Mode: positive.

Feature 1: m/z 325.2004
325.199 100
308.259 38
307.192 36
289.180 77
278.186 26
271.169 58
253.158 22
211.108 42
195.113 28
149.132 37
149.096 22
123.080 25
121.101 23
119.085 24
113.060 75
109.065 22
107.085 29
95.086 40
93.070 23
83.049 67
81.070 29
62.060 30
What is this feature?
Losses from the precursor: 2 H2O to 289.180, 3 H2O to 271.169. Low-mass fragments fit 149.132 C11H17+, 149.096 C10H13O+, 123.080 C8H11O+, 119.085 C9H11+, 113.060 C6H9O2+, 109.065 C7H9O+, 107.085 C8H11+, 95.086 C7H11+, 93.070 C7H9+, 83.049 C5H7O+, 81.070 C6H9+, 62.060 C2H8NO+. No formula scored well. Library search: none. Observed at 245 s.

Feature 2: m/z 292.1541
292.154 73 precursor
275.200 13
275.092 18
274.143 22 C16H20NO3+ (H2O lost)
273.185 6
257.081 57
248.128 17 C14H18NO3+ (C2H4O lost)
232.097 6 C13H14NO3+ (C3H8O lost)
229.086 13 C14H13O3+ (C2H9NO lost)
219.065 8 C12H11O4+ (C4H11N lost)
198.076 100 C9H12NO4+ (C7H10 lost)
154.086 12 C8H12NO2+
145.101 6 C11H13+
119.085 5 C9H11+
109.101 6 C8H13+
107.085 9 C8H11+
97.065 6 C6H9O+
95.085 17 C7H11+
95.049 6 C6H7O+
93.070 6 C7H9+
81.070 6 C6H9+
67.054 5 C5H7+
What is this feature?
Ion C16H22NO4+, likely [M+H]+ of C16H21NO4; structure open. Estimated probability 0.77. Observed at 252 s.

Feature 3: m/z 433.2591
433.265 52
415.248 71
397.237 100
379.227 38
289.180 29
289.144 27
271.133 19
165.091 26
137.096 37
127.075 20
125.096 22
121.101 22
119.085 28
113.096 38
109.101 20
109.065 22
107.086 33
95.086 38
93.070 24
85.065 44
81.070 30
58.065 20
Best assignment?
Losses from the precursor: H2O to 415.248, 2 H2O to 397.237, 3 H2O to 379.227. Low-mass fragments fit 137.096 C9H13O+, 127.075 C7H11O2+, 125.096 C8H13O+, 119.085 C9H11+, 113.096 C7H13O+, 109.101 C8H13+, 109.065 C7H9O+, 107.086 C8H11+, 95.086 C7H11+, 93.070 C7H9+, 85.065 C5H9O+, 81.070 C6H9+, 58.065 C3H8N+. No formula scored well. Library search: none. Observed at 253 s.

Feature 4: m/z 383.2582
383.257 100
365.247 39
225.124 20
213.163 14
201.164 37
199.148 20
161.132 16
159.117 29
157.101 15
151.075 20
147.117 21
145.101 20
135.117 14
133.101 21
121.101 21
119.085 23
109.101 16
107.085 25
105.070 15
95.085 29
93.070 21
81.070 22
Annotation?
Losses from the precursor: H2O to 365.247. Low-mass fragments fit 161.132 C12H17+, 159.117 C12H15+, 157.101 C12H13+, 151.075 C9H11O2+, 147.117 C11H15+, 145.101 C11H13+, 135.117 C10H15+, 133.101 C10H13+, 119.085 C9H11+, 109.101 C8H13+, 107.085 C8H11+, 105.070 C8H9+, 95.085 C7H11+, 93.070 C7H9+, 81.070 C6H9+. No formula scored well. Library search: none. Observed at 253 s.

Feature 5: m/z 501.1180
465.097 94 C28H17O7+ (2 H2O lost)
453.098 21
387.088 17 C23H15O6+
369.076 48 C23H13O5+
351.065 100
350.074 16
339.066 21
323.070 19
321.242 16
309.019 21
270.032 33
269.024 43
257.024 29
218.102 21
200.092 51
182.081 36
158.081 21
141.055 16 C7H9O3+
140.070 23
126.055 21
101.060 36 C5H9O2+
83.049 17 C5H7O+
Identity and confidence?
Ion formula probably C28H21O9+. Possibly formed in the source. Estimated probability 0.79. Observed at 255 s.

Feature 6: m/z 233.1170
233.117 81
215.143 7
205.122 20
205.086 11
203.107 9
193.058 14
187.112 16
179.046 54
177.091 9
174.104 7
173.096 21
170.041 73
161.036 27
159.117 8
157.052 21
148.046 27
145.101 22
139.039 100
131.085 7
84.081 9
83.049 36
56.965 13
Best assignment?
Composition C14H17O3+; not identified further. Observed at 256 s.

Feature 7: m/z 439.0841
421.276 1
375.068 5 C22H15O4S+ (CH2O2 + H2O lost)
349.052 4
341.080 2
327.095 2
318.084 14
317.080 100 C20H13O4+
316.073 2
300.073 2
299.070 12 C20H11O3+
290.089 4
289.086 36 C19H13O3+
281.154 2
271.075 3
265.159 2
265.133 2
261.091 7 C18H13O2+
211.087 2
173.096 2
111.080 2
86.096 2
71.049 2
Annotation?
Ion formula probably C23H19O7S+. Estimated probability 0.62. Observed at 257 s.

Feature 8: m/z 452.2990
417.265 24 C25H37O5+ (H2O + NH3 lost)
399.253 42 C25H35O4+ (2 H2O + NH3 lost)
381.242 34 C25H33O3+ (H9NO3 lost)
289.180 13 C18H25O3+
212.128 53 C11H18NO3+
184.133 45 C10H18NO2+
159.117 11 C12H15+
145.101 12 C11H13+
121.101 20
119.086 12 C9H11+
113.096 25 C7H13O+
111.080 24 C7H11O+
109.101 14 C8H13+
107.086 21 C8H11+
100.112 100
95.085 30 C7H11+
93.070 56 C7H9+
85.065 20 C5H9O+
83.049 12 C5H7O+
81.070 20 C6H9+
70.065 22
69.070 10 C5H9+
Annotation?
Composition C25H42NO6+; not identified further. A better scan would help confirm this. Estimated probability 0.92. Observed at 260 s.

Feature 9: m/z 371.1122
371.112 100 precursor
353.152 17
297.075 7 C17H13O5+ (C3H6O2 lost)
271.060 3 C15H11O5+
269.081 5 C16H13O4+
251.070 3 C16H11O3+
237.055 3 C15H9O3+
236.074 12
229.049 5 C13H9O4+
226.089 23
213.054 3 C13H9O3+
209.086 3
208.079 16
201.054 17 C12H9O3+
200.047 7 C12H8O3+•
199.039 5 C12H7O3+
147.065 9 C6H11O4+
129.055 8 C6H9O3+
111.044 4 C6H7O2+
101.060 4 C5H9O2+
71.086 3 C5H11+
57.034 7 C3H5O+
Identity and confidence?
Ion C20H19O7+, likely [M+H]+ of C20H18O7; structure open. Estimated probability 0.82. Observed at 262 s.

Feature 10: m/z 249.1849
249.185 50 precursor
231.101 31
231.065 20
221.117 23
205.122 30 C13H17O2+ (C3H8 lost)
203.106 20
189.164 56 C14H21+ (C2H4O2 lost)
189.091 19
173.096 19
161.096 21 C11H13O+ (C5H12O lost)
139.075 23 C8H11O2+
139.039 100
137.060 17 C8H9O2+
133.101 19 C10H13+
121.065 15 C8H9O+
119.085 17 C9H11+
109.101 46 C8H13+
109.065 18 C7H9O+
105.070 16 C8H9+
95.085 31 C7H11+
83.049 46 C5H7O+
67.054 15 C5H7+
What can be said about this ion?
Composition C16H25O2+; not identified further. Estimated probability 0.99. Observed at 262 s.

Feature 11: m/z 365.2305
348.212 30
347.237 100
347.149 47
329.210 50 C21H29O3+ (2 H2O lost)
265.195 29 C20H25+
221.116 32 C13H17O3+
219.137 34 C14H19O2+
211.148 53
201.127 39 C14H17O+
185.132 37 C14H17+
159.117 35 C12H15+
147.117 32 C11H15+
145.101 34 C11H13+
133.101 36 C10H13+
123.044 39 C7H7O2+
121.101 39
119.085 43 C9H11+
109.101 55 C8H13+
107.085 54 C8H11+
95.085 43 C7H11+
93.070 38 C7H9+
81.070 49 C6H9+
Annotation?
Ion C21H33O5+, likely [M+H]+ of C21H32O5; structure open. A better scan would help confirm this. Estimated probability 0.75. Observed at 263 s.

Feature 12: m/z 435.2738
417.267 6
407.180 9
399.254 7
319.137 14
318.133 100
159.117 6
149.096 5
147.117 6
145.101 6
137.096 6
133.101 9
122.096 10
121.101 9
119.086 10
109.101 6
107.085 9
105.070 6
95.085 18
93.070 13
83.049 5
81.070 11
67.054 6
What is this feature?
Ion formula probably C25H39O6+. Some main peaks are unassigned, so the spectrum may be mixed. Observed at 264 s.

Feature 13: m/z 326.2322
326.232 3 precursor
308.256 2
289.180 3
195.138 27 C12H19O2+
182.118 2
173.060 3
168.102 11 C9H14NO2+
150.136 5
150.091 3
149.132 100 C11H17+
132.102 4 C6H14NO2+
123.080 2
121.101 11
114.055 2
107.086 7 C8H11+
95.085 4
93.070 7 C7H9+
86.096 7 C5H12N+
81.070 7 C6H9+
79.054 6 C6H7+
69.070 3
67.054 3
Best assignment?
Ion C18H32NO4+, likely [M+H]+ of C18H31NO4; structure open. Estimated probability 0.86. Observed at 267 s.
Structure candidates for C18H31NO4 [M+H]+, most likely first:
N-<9,10-dihydrojasmonoyl>-(S)-isoleucine, CCCCCC1C(=O)CCC1CC(=O)NC(C(=O)O)C(C)CC 19%
other 81%

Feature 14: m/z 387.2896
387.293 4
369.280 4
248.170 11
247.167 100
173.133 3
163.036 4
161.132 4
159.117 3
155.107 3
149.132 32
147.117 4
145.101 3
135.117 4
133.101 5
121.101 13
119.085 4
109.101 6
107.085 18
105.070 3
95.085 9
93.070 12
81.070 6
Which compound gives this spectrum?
Ion formula probably C25H39O3+. A better scan would help confirm this. Observed at 267 s.

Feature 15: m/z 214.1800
197.153 6 C12H21O2+ (NH3 lost)
179.143 12 C12H19O+ (H2O + NH3 lost)
173.100 7
172.097 100
161.132 20 C12H17+ (2 H2O + NH3 lost)
155.070 10
137.132 4 C10H17+ (C2H7NO2 lost)
135.117 4 C10H15+ (C2H9NO2 lost)
133.101 6 C10H13+ (C2H11NO2 lost)
119.085 5 C9H11+ (C3H13NO2 lost)
109.101 10 C8H13+
97.065 6 C6H9O+
95.085 40 C7H11+
93.070 5 C7H9+
86.096 8
85.065 13 C5H9O+
83.085 9 C6H11+
81.070 29 C6H9+
69.070 9 C5H9+
67.054 13 C5H7+
57.070 10 C4H9+
57.034 5 C3H5O+
What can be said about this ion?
Composition C12H24NO2+; not identified further. Estimated probability 0.99. Observed at 272 s.

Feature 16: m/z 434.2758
417.250 61 C22H33N4O4+ (NH3 lost)
415.311 67
357.270 17
304.165 34 C16H22N3O3+
273.212 100
272.209 87
271.206 42 C19H27O+
255.202 45
254.198 46 C12H24N5O+
253.195 35 C19H25+
238.154 18 C12H20N3O2+
159.118 17
157.101 26 C12H13+
147.117 24 C11H15+
143.081 47 C6H11N2O2+
134.096 74 C9H12N+
133.101 17 C10H13+
121.101 23
109.065 18 C7H9O+
107.085 23 C8H11+
95.086 19 C7H11+
81.070 19 C6H9+
What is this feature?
Ion C22H36N5O4+, likely [M+NH4]+ of C22H32N4O4; structure open. Class: Carboxylic acids and derivatives. Estimated probability 0.98. Observed at 277 s.

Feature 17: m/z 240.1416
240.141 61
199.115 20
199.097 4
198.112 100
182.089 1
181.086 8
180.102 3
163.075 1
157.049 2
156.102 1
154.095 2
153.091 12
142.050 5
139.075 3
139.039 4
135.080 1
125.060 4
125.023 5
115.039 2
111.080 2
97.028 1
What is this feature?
Ion formula probably C12H19N2O3+. What was isolated is the M+1 isotope of that ion. Estimated probability 0.78. Observed at 281 s.

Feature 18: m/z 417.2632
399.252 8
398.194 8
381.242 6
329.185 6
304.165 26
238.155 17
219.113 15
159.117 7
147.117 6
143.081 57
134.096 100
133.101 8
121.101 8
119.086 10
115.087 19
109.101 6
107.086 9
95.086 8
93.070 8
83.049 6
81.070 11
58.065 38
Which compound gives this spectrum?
Composition C25H37O5+; not identified further. A better scan would help confirm this. Some main peaks are unassigned, so the spectrum may be mixed. Observed at 283 s.

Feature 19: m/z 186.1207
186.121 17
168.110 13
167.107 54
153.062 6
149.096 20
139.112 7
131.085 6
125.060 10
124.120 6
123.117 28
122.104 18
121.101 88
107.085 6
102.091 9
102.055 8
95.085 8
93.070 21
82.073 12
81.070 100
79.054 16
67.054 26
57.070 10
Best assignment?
Ion C10H17O3+, likely [M+H]+ of C10H16O3; structure open. What was isolated is the M+1 isotope of that ion. Estimated probability 0.88. Observed at 285 s.

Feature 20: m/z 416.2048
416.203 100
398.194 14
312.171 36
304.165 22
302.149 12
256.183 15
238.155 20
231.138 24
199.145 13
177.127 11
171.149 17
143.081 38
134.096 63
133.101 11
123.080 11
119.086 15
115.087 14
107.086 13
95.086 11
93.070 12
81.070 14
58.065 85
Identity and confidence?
Losses from the precursor: H2O to 398.194. Low-mass fragments fit 171.149 C9H19N2O+, 143.081 C6H11N2O2+, 134.096 C9H12N+, 133.101 C10H13+, 123.080 C8H11O+, 119.086 C9H11+, 115.087 C5H11N2O+, 107.086 C8H11+, 95.086 C7H11+, 93.070 C7H9+, 81.070 C6H9+, 58.065 C3H8N+. No formula scored well. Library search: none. Observed at 285 s.

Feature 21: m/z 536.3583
365.232 10 C21H33O5+
348.225 13
347.221 100 C21H31O4+
329.211 35 C21H29O3+
277.143 55 C16H21O4+
259.133 15 C16H19O3+
247.133 17 C15H19O3+
231.138 13 C15H19O2+
219.138 23 C14H19O2+
217.122 24 C14H17O2+
189.127 12 C13H17O+
189.091 46 C12H13O2+
187.075 11 C12H11O2+
161.096 22 C11H13O+
129.091 31 C7H13O2+
127.075 19 C7H11O2+
111.080 34 C7H11O+
83.086 49 C6H11+
81.070 8 C6H9+
71.086 20 C5H11+
71.049 60 C4H7O+
59.049 11 C3H7O+
Annotation?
Ion formula probably C30H50NO7+. Estimated probability 0.56. Observed at 285 s.

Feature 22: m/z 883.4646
431.315 13 C27H43O4+
414.307 7
413.305 44 C27H41O3+
395.294 28 C27H39O2+
283.242 11 C21H31+
271.206 36 C19H27O+
254.198 11
253.195 100 C19H25+
163.060 14 C6H11O5+
159.117 10 C12H15+
157.101 11 C12H13+
147.117 16 C11H15+
145.050 28 C6H9O4+
129.055 10 C6H9O3+
127.039 49 C6H7O3+
121.101 8
109.028 10 C6H5O2+
103.039 27 C4H7O3+
85.065 7 C5H9O+
85.028 45 C4H5O2+
83.049 8 C5H7O+
71.049 15 C4H7O+
What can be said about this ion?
Ion formula probably C45H71O17+. Estimated probability 0.60. Observed at 289 s.

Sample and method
Organism or sample type: Alternaria
MS platform: Q Exactive
Study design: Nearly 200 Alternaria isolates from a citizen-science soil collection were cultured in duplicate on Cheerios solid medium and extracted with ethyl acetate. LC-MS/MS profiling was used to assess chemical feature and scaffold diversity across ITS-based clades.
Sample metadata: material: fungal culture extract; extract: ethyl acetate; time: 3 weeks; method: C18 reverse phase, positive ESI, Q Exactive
Dataset: Chemical and Genetic Fungal Diversity
Tags: LCMS, ALTERNARIA
